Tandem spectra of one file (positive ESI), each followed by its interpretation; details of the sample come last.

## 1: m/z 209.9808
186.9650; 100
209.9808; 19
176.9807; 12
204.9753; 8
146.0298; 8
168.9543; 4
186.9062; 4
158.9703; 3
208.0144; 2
Likely inorganic or metal-containing ion. Observed at 1475 s.

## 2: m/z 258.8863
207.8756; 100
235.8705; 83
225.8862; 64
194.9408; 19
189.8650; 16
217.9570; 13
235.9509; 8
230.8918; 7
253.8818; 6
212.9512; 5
Likely iron adduct ion: Fe2C4H5NO5+. Observed at 1475 s.

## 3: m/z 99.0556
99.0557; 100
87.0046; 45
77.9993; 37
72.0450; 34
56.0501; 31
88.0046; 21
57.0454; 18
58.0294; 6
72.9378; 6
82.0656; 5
Best ion formula, uncertain: C4H7N2O+. A better scan would help confirm this. Observed at 1475 s.

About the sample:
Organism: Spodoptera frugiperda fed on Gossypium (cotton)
Instrument: Q Exactive
Preparation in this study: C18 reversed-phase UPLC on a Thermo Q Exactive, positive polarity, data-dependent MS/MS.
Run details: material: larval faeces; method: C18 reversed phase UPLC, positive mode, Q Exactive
Data set: Massive Cotton pos gutcontent faeces
